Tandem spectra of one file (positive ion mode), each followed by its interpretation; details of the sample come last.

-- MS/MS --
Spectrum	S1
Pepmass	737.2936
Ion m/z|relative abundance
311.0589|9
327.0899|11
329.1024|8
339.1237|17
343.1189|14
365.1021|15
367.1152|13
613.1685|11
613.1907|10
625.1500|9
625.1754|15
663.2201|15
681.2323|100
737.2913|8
Formula candidates: C39H49N2O8S2+ 0.27. Mass differences fit C4H8 to 681.2323. Retention 434 s.

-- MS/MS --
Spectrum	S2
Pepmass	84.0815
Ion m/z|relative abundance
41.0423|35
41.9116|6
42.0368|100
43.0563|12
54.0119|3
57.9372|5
The ion is C5H10N+. This scan alone may not settle the call. Much of the strong signal is not assigned to this ion. Retention 435 s.

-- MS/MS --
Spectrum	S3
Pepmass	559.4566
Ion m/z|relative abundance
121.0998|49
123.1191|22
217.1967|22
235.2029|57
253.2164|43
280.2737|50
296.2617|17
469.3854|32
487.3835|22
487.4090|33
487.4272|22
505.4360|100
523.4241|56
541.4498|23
C32H63O7+; most likely C32H62O7 as [M+H]+. No structure assigned. This scan alone may not settle the call. Retention 437 s.
Annotated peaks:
m/z 121.0998 C9H13+
m/z 217.1967 C16H25+
m/z 235.2029 C16H27O+
m/z 253.2164 C16H29O2+
m/z 469.3854 C28H53O5+ loss of C4H10O2
m/z 487.4090 C32H55O3+ loss of H8O4
m/z 541.4498 C32H61O6+ loss of H2O

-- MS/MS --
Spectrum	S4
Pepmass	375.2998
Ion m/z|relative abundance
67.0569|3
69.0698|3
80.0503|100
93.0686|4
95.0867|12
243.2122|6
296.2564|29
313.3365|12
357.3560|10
C23H39N2O2+; most likely C23H38N2O2 as [M+H]+. No structure assigned. This scan alone may not settle the call. Retention 438 s.
Annotated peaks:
m/z 80.0503 C5H6N+
m/z 95.0867 C7H11+
m/z 243.2122 C18H27+ loss of C5H12N2O2
m/z 296.2564 C18H34NO2+ loss of C5H5N

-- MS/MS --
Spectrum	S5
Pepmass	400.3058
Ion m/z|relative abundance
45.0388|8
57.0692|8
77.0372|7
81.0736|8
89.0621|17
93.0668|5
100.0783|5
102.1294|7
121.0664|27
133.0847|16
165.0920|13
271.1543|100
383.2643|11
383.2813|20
Tentatively Triton X-45(n=4), CC(C)(C)CC(C)(C)c1ccc(OCCOCCOCCOCCO)cc1 (C22H38O5, [M+NH4]+). Retention 438 s.
Possible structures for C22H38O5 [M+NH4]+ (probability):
Triton X-45(n=4), CC(C)(C)CC(C)(C)c1ccc(OCCOCCOCCOCCO)cc1: 53%
not listed: 47%
Annotated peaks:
m/z 57.0692 C4H9+
m/z 77.0372 C6H5+
m/z 165.0920 C10H13O2+
m/z 271.1543 C14H23O5+ loss of C8H19N
m/z 383.2813 C22H39O5+ loss of NH3

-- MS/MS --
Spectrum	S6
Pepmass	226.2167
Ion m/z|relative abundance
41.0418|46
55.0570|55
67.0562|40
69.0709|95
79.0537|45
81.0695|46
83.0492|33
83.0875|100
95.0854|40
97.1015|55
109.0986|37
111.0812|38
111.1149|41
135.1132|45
The ion is C14H28NO+. This scan alone may not settle the call. Much of the strong signal is not assigned to this ion. Retention 439 s.

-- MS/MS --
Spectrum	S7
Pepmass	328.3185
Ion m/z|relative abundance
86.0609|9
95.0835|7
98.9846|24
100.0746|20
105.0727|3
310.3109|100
C20H42NO2+; most likely C20H41NO2 as [M+H]+. No structure assigned. Retention 440 s.
Annotated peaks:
m/z 86.0609 C4H8NO+
m/z 100.0746 C5H10NO+
m/z 310.3109 C20H40NO+ loss of H2O

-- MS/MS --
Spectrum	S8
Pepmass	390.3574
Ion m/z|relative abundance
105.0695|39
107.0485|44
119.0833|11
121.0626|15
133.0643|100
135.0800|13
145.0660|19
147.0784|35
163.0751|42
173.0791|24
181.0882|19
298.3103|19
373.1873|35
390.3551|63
Ion formula probably C22H48NO4+. Retention 440 s.

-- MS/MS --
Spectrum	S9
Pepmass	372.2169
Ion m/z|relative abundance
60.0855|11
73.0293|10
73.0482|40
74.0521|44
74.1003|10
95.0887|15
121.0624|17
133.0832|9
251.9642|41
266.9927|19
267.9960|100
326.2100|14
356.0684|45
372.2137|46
Ion formula probably C22H30NO4+. Another ion of the same compound would help confirm this. Much of the strong signal is not assigned to this ion. Retention 441 s.

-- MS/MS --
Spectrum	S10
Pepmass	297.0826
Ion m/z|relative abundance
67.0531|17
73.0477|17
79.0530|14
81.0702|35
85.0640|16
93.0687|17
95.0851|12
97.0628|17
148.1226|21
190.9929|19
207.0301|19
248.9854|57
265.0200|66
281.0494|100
By mass alone: 81.0702 C6H9+. Retention 443 s.

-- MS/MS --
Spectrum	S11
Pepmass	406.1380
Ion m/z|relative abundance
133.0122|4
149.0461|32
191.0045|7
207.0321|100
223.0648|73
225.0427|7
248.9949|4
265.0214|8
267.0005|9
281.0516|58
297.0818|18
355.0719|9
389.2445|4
Reads as siloxane background ion. Retention 443 s.

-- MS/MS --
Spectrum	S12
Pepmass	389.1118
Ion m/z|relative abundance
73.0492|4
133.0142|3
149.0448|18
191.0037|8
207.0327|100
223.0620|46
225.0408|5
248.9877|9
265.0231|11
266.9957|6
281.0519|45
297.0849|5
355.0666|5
Reads as siloxane background ion. Retention 443 s.

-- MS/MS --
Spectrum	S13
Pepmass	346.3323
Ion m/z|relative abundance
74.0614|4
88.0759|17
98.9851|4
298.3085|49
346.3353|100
Formula candidates: C20H44NO3+ 0.62. If C20H44NO3+: fragments: 298.3085 C19H40NO+, 88.0759 C4H10NO+, 74.0614 C3H8NO+. Retention 444 s.

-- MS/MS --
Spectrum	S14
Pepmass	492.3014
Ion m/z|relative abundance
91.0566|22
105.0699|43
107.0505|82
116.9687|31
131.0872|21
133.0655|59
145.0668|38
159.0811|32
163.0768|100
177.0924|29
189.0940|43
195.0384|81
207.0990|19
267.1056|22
Not annotated. Retention 445 s.

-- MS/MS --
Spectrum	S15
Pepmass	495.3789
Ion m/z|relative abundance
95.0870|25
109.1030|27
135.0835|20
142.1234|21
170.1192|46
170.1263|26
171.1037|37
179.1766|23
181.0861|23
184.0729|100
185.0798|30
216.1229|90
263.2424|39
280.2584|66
By mass alone: 95.0870 C7H11+. Retention 445 s.

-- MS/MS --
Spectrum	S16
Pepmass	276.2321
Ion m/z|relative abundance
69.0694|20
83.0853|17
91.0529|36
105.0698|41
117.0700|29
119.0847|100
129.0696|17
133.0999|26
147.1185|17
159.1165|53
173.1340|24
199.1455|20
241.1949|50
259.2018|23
Ion formula probably C18H30NO+. Retention 445 s.
Annotated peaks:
m/z 69.0694 C5H9+
m/z 83.0853 C6H11+ loss of C12H19NO
m/z 91.0529 C7H7+ loss of C11H23NO
m/z 105.0698 C8H9+ loss of C10H21NO
m/z 117.0700 C9H9+ loss of C9H21NO
m/z 119.0847 C9H11+ loss of C9H19NO
m/z 129.0696 C10H9+ loss of C8H21NO
m/z 133.0999 C10H13+ loss of C8H17NO
m/z 159.1165 C12H15+ loss of C6H15NO
m/z 173.1340 C13H17+ loss of C5H13NO
m/z 241.1949 C18H25+ loss of H2O + NH3

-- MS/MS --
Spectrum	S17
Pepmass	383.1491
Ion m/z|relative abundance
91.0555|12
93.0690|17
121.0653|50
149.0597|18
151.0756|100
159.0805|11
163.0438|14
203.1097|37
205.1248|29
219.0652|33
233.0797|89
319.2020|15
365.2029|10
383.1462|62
C22H23O6+; most likely C22H22O6 as [M+H]+. No structure assigned. Retention 445 s.
Annotated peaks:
m/z 91.0555 C7H7+
m/z 93.0690 C7H9+
m/z 121.0653 C8H9O+
m/z 149.0597 C9H9O2+
m/z 151.0756 C9H11O2+
m/z 159.0805 C11H11O+
m/z 219.0652 C12H11O4+ loss of C10H12O2
m/z 233.0797 C13H13O4+ loss of C9H10O2
m/z 383.1462 C22H23O6+ precursor

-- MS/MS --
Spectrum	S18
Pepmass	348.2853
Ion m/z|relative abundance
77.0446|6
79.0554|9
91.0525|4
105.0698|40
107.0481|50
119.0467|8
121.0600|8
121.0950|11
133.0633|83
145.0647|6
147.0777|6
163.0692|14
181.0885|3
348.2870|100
Ion formula probably C20H39NNaO2+. Another ion of the same compound would help confirm this. Retention 448 s.
Annotated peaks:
m/z 79.0554 C6H7+
m/z 105.0698 C8H9+
m/z 119.0467 C6H8NaO+
m/z 147.0777 C8H12NaO+
m/z 348.2870 C20H39NNaO2+ precursor

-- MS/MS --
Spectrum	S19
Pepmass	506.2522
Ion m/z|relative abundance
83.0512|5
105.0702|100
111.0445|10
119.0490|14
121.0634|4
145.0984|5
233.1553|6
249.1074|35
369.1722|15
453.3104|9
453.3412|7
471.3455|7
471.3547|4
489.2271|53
C30H36NO6+; most likely C30H32O6 as [M+NH4]+. No structure assigned. Retention 448 s.
Possible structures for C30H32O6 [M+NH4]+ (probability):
Cc1ccc(C2OCC(C3OC(c4ccc(C)cc4)OC4COC(c5ccc(C)cc5)OC43)O2)cc1: 10%
not listed: 90%
Annotated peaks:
m/z 105.0702 C8H9+
m/z 111.0445 C6H7O2+
m/z 119.0490 C8H7O+
m/z 121.0634 C8H9O+
m/z 233.1553 C15H21O2+
m/z 489.2271 C30H33O6+ loss of NH3

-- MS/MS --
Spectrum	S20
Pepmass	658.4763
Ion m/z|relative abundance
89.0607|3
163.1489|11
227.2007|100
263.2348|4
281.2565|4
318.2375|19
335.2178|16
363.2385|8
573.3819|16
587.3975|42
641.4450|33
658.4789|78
Mass differences fit NH3 to 641.4450. By mass alone: 163.1489 C12H19+. Retention 448 s.

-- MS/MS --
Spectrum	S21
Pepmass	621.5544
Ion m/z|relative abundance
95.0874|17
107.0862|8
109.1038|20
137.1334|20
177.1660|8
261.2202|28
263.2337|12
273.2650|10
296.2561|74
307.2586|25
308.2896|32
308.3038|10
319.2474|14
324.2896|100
By mass alone: 137.1334 C10H17+, 107.0862 C8H11+. Retention 449 s.

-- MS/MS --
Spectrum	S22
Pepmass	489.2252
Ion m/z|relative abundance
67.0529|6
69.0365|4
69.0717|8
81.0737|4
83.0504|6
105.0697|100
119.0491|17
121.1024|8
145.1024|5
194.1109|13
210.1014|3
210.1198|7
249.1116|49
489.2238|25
Ion formula probably C30H33O6+. Another ion of the same compound would help confirm this. Retention 449 s.
Annotated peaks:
m/z 67.0529 C5H7+
m/z 83.0504 C5H7O+
m/z 105.0697 C8H9+
m/z 119.0491 C8H7O+
m/z 121.1024 C9H13+
m/z 145.1024 C11H13+
m/z 249.1116 C14H17O4+
m/z 489.2238 C30H33O6+ precursor

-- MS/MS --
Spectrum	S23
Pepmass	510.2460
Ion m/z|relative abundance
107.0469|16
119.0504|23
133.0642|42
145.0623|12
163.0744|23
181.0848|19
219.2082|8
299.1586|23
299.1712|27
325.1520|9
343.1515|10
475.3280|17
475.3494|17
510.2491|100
Ion formula probably C29H36NO7+. Another ion of the same compound would help confirm this. Retention 449 s.
Annotated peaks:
m/z 119.0504 C8H7O+
m/z 133.0642 C9H9O+
m/z 163.0744 C10H11O2+
m/z 181.0848 C10H13O3+
m/z 219.2082 C16H27+
m/z 343.1515 C20H23O5+ loss of C9H13NO2
m/z 510.2491 C29H36NO7+ precursor

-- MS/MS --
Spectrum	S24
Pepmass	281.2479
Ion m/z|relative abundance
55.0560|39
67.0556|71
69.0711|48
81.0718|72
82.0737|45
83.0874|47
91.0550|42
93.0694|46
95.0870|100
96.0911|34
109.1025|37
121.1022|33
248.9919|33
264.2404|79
The ion is C18H33O2+. This scan alone may not settle the call. Much of the strong signal is not assigned to this ion. Retention 451 s.

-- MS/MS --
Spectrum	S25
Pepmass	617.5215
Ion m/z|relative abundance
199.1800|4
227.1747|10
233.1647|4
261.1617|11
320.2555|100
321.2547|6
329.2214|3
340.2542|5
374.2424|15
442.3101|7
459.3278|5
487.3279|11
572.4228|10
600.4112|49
Ion formula probably C36H70N2NaO4+. Retention 452 s.
Annotated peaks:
m/z 199.1800 C11H23N2O+

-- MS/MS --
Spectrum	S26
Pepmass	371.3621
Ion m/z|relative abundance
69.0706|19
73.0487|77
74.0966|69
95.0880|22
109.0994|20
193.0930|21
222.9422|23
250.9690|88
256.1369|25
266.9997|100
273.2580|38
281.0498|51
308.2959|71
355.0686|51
By mass alone: 74.0966 C4H12N+, 69.0706 C5H9+. Retention 453 s.

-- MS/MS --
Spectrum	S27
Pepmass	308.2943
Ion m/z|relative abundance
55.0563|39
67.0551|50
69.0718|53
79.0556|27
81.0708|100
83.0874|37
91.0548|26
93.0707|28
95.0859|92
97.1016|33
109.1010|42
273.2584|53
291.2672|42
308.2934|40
C20H38NO+; most likely C20H37NO as [M+H]+. No structure assigned. Retention 454 s.
Annotated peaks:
m/z 67.0551 C5H7+
m/z 79.0556 C6H7+
m/z 81.0708 C6H9+
m/z 91.0548 C7H7+
m/z 93.0707 C7H9+
m/z 95.0859 C7H11+
m/z 97.1016 C7H13+
m/z 109.1010 C8H13+ loss of C12H25NO
m/z 273.2584 C20H33+ loss of H2O + NH3
m/z 291.2672 C20H35O+ loss of NH3
m/z 308.2934 C20H38NO+ precursor

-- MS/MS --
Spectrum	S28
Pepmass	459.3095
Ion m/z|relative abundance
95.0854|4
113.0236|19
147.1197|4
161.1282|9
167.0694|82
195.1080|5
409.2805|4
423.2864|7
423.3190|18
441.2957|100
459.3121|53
[M+H]+ of C28H42O5; a weak lead is C=C1CCC2C(C)(CC(O)C=C(C)C)C(O)CCC2(C)C1Cc1c(OC)oc(C)c(C)c1=O or something close to it. Retention 454 s.
Possible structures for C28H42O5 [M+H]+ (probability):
C=C1CCC2C(C)(CC(O)C=C(C)C)C(O)CCC2(C)C1Cc1c(OC)oc(C)c(C)c1=O: 8%
candelalide C, C=C1CCC2C3(C)CCC(C(C)(C)O)OC3CCC2(C)C1Cc1c(OC)oc(C)c(C)c1=O: 6%
not listed: 86%
Annotated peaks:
m/z 113.0236 C5H5O3+
m/z 167.0694 C9H11O3+
m/z 423.2864 C28H39O3+ loss of 2 H2O
m/z 441.2957 C28H41O4+ loss of H2O
m/z 459.3121 C28H43O5+ precursor

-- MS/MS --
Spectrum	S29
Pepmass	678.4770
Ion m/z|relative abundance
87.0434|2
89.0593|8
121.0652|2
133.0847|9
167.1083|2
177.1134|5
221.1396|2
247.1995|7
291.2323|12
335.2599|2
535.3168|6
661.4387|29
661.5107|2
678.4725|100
Ion formula probably C35H68NO11+. Retention 454 s.

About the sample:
Source given for the study: unidentified soil organisms
MS platform: TripleTOF 5600
Material: soil
Method: positive mode, TripleTOF 5600
Data set: Nitrogen deposition soil samples
Accession: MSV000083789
